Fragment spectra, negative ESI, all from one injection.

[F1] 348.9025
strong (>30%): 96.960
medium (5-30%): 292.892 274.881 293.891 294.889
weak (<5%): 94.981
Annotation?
Likely inorganic or metal-containing ion. Estimated probability 0.65. Retention time: 0.2 min. CE 30.

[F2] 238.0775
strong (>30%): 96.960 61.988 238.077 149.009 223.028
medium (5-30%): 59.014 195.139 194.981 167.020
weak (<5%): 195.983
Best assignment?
Likely multiply charged ion. This ion alone may not settle the call. Estimated probability 0.90. Retention time: 0.7 min. CE 30.

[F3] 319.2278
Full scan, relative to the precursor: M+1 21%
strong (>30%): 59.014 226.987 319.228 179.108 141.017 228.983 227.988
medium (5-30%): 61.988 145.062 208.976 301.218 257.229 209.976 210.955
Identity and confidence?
Composition C20H31O3-; not identified further. Some main peaks are unassigned, so the spectrum may be mixed. Retention time: 1.2 min. CE 30.

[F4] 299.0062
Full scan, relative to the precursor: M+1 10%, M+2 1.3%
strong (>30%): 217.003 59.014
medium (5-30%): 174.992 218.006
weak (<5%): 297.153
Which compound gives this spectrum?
By mass alone: 59.014 C2H3O2-. Ranked ion formulas (unconfirmed): C9H4FN4O7- (73% of fragment height). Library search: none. Retention time: 4.4 min. CE 30.

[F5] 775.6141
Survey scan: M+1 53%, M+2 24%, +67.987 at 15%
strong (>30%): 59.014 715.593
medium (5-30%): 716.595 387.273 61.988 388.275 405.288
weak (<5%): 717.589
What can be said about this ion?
Precursor loses C2H4O2 to 715.593. By mass alone: 59.014 C2H3O2-. Formula: undetermined. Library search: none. Retention time: 8.1 min. CE 30.

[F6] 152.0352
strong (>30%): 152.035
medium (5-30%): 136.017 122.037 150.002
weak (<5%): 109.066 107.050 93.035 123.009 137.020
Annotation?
[M-H]- of C7H7NO3; a weak lead is 4-methyl-2-nitrophenol, Cc1ccc(O)c([N+](=O)[O-])c1 or something close to it. Retention time: 9.1 min. CE 30.

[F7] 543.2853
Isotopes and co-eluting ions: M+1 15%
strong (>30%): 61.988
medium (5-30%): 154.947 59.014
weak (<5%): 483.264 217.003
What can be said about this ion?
By mass alone: 59.014 C2H3O2-. Ranked ion formulas (unconfirmed): C27H48N2O3PS2- (76% of fragment height). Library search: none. Retention time: 10.5 min. CE 30.

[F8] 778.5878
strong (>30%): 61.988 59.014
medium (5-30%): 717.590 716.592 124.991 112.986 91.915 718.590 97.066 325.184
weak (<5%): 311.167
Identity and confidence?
By mass alone: 97.066 C6H9O-, 59.014 C2H3O2-. Formula: undetermined. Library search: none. Retention time: 12.5 min. CE 30.

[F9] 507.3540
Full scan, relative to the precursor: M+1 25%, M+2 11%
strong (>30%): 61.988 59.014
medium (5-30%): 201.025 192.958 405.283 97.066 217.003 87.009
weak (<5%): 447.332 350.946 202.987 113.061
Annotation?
By mass alone: 97.066 C6H9O-, 87.009 C3H3O3-, 59.014 C2H3O2-. Formula: undetermined. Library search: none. Retention time: 13.6 min. CE 30.

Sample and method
Organism or sample type: Homo sapiens
Instrument: Thermo Q Exactive Orbitrap
Clinical group: healthy control
Material: blood serum
Sample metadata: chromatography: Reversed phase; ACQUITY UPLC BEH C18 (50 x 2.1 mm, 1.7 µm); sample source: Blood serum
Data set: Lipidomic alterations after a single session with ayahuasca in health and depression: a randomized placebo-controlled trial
